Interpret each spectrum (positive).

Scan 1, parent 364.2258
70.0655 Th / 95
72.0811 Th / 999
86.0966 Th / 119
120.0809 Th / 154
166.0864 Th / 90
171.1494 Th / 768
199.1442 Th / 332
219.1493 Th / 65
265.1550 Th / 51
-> Small ions: 171.1494 C9H19N2O+, 120.0809 C8H10N+, 86.0966 C5H12N+, 72.0811 C4H10N+, 70.0655 C4H8N+. Possible markers: 120.0809 (phenylalanine immonium). No confident formula. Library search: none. Retention 5.0 min.

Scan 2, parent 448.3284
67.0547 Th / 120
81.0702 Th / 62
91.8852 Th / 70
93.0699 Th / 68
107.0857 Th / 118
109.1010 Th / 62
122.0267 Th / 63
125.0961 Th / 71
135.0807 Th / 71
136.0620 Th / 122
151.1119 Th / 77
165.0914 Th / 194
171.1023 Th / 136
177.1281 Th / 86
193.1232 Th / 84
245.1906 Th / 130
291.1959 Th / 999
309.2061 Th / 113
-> Small ions: 171.1023 C9H15O3+, 165.0914 C10H13O2+, 151.1119 C10H15O+, 136.0620 C5H6N5+, 135.0807 C9H11O+, 125.0961 C8H13O+, 109.1010 C8H13+, 107.0857 C8H11+, 93.0699 C7H9+, 81.0702 C6H9+, 67.0547 C5H7+. Formula candidates: C24H42N5O3+, score 0.27; C23H46NO7+, score 0.10. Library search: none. Retention 8.2 min.

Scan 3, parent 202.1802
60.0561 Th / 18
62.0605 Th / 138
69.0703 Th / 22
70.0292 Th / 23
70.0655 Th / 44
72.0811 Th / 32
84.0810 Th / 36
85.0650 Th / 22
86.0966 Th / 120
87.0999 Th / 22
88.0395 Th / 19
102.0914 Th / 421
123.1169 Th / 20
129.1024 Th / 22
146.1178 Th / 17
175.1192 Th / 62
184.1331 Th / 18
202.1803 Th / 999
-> [M+H]+ of C11H23NO2, probably 4-Hydroxy-1-(2-hydroxyethyl)-2,2,6,6-tetramethylpiperidine, CC1(C)CC(O)CC(C)(C)N1CCO. Likely class: Piperidines. Retention 1.1 min.
Structure candidates for C11H23NO2 [M+H]+, most likely first: 0.71 4-Hydroxy-1-(2-hydroxyethyl)-2,2,6,6-tetramethylpiperidine, CC1(C)CC(O)CC(C)(C)N1CCO; 0.04 1-(2-hydroxyethyl)-2,2,5,6-tetramethylpiperidin-4-ol, CC1C(O)CC(C)(C)N(CCO)C1C; 0.04 1-(2-hydroxyethyl)-2,2,5,5-tetramethylpiperidin-4-ol, CC1(C)CN(CCO)C(C)(C)CC1O; 0.21 not listed
Peak assignments: m/z 62.0605 C2H8NO+ (loss of C9H16O); m/z 69.0703 C5H9+ (loss of C6H15NO2); m/z 70.0292 C3H4NO+ (loss of C8H20O); m/z 70.0655 C4H8N+ (loss of C7H16O2); m/z 72.0811 C4H10N+ (loss of C7H14O2); m/z 84.0810 C5H10N+ tetrahydropyridinium (piperidine type); m/z 85.0650 C5H9O+ (loss of C6H15NO); m/z 86.0966 C5H12N+ (loss of C6H12O2); m/z 88.0395 C3H6NO2+ (loss of C8H18); m/z 102.0914 C5H12NO+ (loss of C6H12O); m/z 123.1169 C9H15+ (loss of C2H9NO2); m/z 146.1178 C7H16NO2+ (loss of C4H8); m/z 202.1803 C11H24NO2+ precursor

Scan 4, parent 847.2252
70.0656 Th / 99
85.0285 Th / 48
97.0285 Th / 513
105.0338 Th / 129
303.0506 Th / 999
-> [M+H]+ of C39H42O21; a weak lead is CC1OC(OCC2OC(Oc3c(-c4ccc(O)c(O)c4)oc4cc(O)cc(O)c4c3=O)C(OC3OCC(O)(COC(=O)c4ccccc4)C3O)C(O)C2O)C(O)C(O)C1O or something close to it. Likely class: Flavonoids. Retention 7.5 min.
Structure candidates for C39H42O21 [M+H]+, most likely first: 0.42 CC1OC(OCC2OC(Oc3c(-c4ccc(O)c(O)c4)oc4cc(O)cc(O)c4c3=O)C(OC3OCC(O)(COC(=O)c4ccccc4)C3O)C(O)C2O)C(O)C(O)C1O; 0.58 not listed
Peak assignments: m/z 85.0285 C4H5O2+; m/z 97.0285 C5H5O2+; m/z 105.0338 C7H5O+; m/z 303.0506 C15H11O7+

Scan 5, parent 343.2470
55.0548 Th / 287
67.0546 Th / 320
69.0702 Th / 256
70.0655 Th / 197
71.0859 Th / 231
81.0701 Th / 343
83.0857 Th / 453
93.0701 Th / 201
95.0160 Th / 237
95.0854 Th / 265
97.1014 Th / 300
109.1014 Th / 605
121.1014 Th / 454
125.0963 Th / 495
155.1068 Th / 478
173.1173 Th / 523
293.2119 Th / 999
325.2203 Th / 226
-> Small ions: 173.1173 C9H17O3+, 155.1068 C9H15O2+, 125.0963 C8H13O+, 121.1014 C9H13+, 109.1014 C8H13+, 97.1014 C7H13+, 95.0854 C7H11+, 93.0701 C7H9+, 83.0857 C6H11+, 81.0701 C6H9+, 71.0859 C5H11+, 70.0655 C4H8N+, 69.0702 C5H9+, 67.0546 C5H7+, 55.0548 C4H7+. Possible markers: 70.0655 (proline immonium). No confident formula. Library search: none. Retention 11.5 min.

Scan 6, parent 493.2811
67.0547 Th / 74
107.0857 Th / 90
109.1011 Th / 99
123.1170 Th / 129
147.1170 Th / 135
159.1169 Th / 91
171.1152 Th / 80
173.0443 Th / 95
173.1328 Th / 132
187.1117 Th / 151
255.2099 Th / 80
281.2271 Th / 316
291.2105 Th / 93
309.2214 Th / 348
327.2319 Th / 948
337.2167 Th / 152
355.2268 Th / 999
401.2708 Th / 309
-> Small ions: 173.1328 C13H17+, 159.1169 C12H15+, 147.1170 C11H15+, 123.1170 C9H15+, 109.1011 C8H13+, 107.0857 C8H11+, 67.0547 C5H7+. Formula candidates: C28H37N4O4+, score 0.16. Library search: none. Retention 10.8 min.

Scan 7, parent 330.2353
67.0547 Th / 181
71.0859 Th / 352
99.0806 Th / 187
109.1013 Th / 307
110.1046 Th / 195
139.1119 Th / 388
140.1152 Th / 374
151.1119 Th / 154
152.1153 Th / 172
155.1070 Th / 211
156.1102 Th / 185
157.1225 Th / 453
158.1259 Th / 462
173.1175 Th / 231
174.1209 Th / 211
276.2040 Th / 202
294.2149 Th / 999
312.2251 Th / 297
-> Ion formula C18H33O5+; adduct and structure open. The selected precursor is its M+1 isotope peak. Retention 9.9 min.

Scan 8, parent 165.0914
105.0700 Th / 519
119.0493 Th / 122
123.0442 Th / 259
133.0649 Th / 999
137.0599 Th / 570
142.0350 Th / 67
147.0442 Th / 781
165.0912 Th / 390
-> Likely formula C10H12O2 ([M+H]+, ion C10H13O2+). Retention 4.3 min.
Structure candidates, most likely first: 0.14 Isoeugenol, CC=Cc1ccc(O)c(OC)c1 as [M+H]+; 0.04 2-methoxy-5-[(E)-prop-1-enyl]phenol, CC=Cc1ccc(OC)c(O)c1 as [M+H]+; 0.03 4-(1-hydroxypropyl)-2-methoxyphenol, CCC(O)c1ccc(O)c(OC)c1 as [M+H-H2O]+; 0.79 not listed
Peak assignments: m/z 105.0700 C8H9+ (loss of C2H4O2); m/z 119.0493 C8H7O+ (loss of C2H6O); m/z 123.0442 C7H7O2+ (loss of C3H6); m/z 133.0649 C9H9O+ (loss of CH4O); m/z 137.0599 C8H9O2+ (loss of C2H4); m/z 165.0912 C10H13O2+ precursor

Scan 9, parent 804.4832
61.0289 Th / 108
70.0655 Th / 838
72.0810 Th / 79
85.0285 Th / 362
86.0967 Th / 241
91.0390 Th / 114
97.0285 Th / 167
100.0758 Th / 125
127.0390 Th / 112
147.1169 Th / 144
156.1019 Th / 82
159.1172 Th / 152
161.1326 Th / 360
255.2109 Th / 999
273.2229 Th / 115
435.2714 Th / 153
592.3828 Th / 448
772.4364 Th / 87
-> Small ions: 161.1326 C12H17+, 159.1172 C12H15+, 156.1019 C8H14NO2+, 147.1169 C11H15+, 127.0390 C6H7O3+, 100.0758 C5H10NO+, 97.0285 C5H5O2+, 91.0390 C3H7O3+, 86.0967 C5H12N+, 85.0285 C4H5O2+, 72.0810 C4H10N+, 70.0655 C4H8N+, 61.0289 C2H5O2+. Possible markers: 86.0967 (leucine or isoleucine immonium), 70.0655 (proline immonium). No confident formula. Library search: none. Retention 6.5 min.

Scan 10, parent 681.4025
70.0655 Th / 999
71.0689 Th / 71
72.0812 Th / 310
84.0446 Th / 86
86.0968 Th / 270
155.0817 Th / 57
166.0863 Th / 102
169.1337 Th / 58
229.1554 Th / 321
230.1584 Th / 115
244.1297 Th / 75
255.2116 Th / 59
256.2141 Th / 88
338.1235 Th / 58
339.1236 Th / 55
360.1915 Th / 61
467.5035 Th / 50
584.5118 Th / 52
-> Small ions: 169.1337 C9H17N2O+, 155.0817 C7H11N2O2+, 86.0968 C5H12N+, 84.0446 C4H6NO+, 72.0812 C4H10N+, 70.0655 C4H8N+. Possible markers: 86.0968 (leucine or isoleucine immonium), 70.0655 (proline immonium). No confident formula. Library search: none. Retention 7.5 min.

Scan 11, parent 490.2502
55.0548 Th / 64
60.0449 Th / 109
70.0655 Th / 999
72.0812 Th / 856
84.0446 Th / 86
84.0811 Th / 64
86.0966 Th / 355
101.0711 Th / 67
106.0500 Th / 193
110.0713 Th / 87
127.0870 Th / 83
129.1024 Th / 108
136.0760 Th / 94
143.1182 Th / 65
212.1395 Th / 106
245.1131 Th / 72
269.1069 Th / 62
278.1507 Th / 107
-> Small ions: 143.1182 C7H15N2O+, 136.0760 C8H10NO+, 129.1024 C6H13N2O+, 127.0870 C6H11N2O+, 110.0713 C5H8N3+, 106.0500 C3H8NO3+, 101.0711 C4H9N2O+, 86.0966 C5H12N+, 84.0811 C5H10N+, 84.0446 C4H6NO+, 72.0812 C4H10N+, 70.0655 C4H8N+, 60.0449 C2H6NO+, 55.0548 C4H7+. Possible markers: 86.0966 (leucine or isoleucine immonium), 70.0655 (proline immonium). No confident formula. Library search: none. Retention 4.3 min.

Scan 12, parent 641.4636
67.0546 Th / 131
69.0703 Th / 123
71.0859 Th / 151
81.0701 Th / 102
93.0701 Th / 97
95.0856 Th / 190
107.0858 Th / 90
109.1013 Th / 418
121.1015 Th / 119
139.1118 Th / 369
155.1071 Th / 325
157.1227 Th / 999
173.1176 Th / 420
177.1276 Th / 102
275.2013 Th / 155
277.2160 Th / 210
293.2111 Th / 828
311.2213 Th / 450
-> Formula candidates: C36H65O9+, score 0.82. Top candidate: [M+H]+ of C36H64O9. Under C36H65O9+: assigned ions: 311.2213 C18H31O4+, 293.2111 C18H29O3+, 277.2160 C18H29O2+, 275.2013 C18H27O2+, 177.1276 C12H17O+, 173.1176 C9H17O3+, 157.1227 C9H17O2+, 155.1071 C9H15O2+, 139.1118 C9H15O+, 121.1015 C9H13+, 109.1013 C8H13+, 107.0858 C8H11+, 95.0856 C7H11+, 93.0701 C7H9+, 81.0701 C6H9+, 71.0859 C5H11+, 69.0703 C5H9+, 67.0546 C5H7+. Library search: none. Retention 9.8 min.

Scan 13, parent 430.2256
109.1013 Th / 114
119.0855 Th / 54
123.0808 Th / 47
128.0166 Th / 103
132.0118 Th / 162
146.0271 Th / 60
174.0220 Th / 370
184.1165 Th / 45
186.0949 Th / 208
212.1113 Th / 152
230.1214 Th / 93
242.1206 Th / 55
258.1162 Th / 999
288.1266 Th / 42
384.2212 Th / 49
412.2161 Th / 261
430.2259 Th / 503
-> Tentative composition C21H36NO6S+. Retention 11.6 min.
Peak assignments: m/z 109.1013 C8H13+; m/z 119.0855 C9H11+; m/z 123.0808 C8H11O+; m/z 128.0166 C5H6NOS+; m/z 132.0118 C4H6NO2S+; m/z 146.0271 C5H8NO2S+; m/z 174.0220 C6H8NO3S+; m/z 184.1165 C10H18NS+; m/z 186.0949 C9H16NOS+; m/z 212.1113 C11H18NOS+; m/z 230.1214 C11H20NO2S+; m/z 242.1206 C12H20NO2S+ (loss of C9H16O4); m/z 258.1162 C12H20NO3S+ (loss of C9H16O3); m/z 288.1266 C13H22NO4S+ (loss of C8H14O2); m/z 384.2212 C20H34NO4S+ (loss of CH2O2); m/z 412.2161 C21H34NO5S+ (loss of H2O); m/z 430.2259 C21H36NO6S+ precursor

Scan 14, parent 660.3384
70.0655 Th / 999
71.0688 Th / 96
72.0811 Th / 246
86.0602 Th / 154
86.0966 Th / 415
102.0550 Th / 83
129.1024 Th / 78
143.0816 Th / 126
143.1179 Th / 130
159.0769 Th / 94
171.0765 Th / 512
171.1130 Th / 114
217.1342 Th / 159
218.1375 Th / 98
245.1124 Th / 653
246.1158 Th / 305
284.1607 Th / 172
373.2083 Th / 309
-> Small ions: 171.1130 C8H15N2O2+, 171.0765 C7H11N2O3+, 159.0769 C6H11N2O3+, 143.1179 C7H15N2O+, 143.0816 C6H11N2O2+, 129.1024 C6H13N2O+, 102.0550 C4H8NO2+, 86.0966 C5H12N+, 86.0602 C4H8NO+, 72.0811 C4H10N+, 70.0655 C4H8N+. Possible markers: 86.0966 (leucine or isoleucine immonium), 70.0655 (proline immonium). No confident formula. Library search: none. Retention 1.2 min.

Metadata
Source given for the study: 818|Bacteroides thetaiotaomicron
Instrument: Q Exactive
Sample metadata: method: C18 reverse phase, positive mode, Q Exactive; time: 0 h; treatment: Tomato extract; extract: C18 SPE, methanol-water (1:1); medium: PSB
Title: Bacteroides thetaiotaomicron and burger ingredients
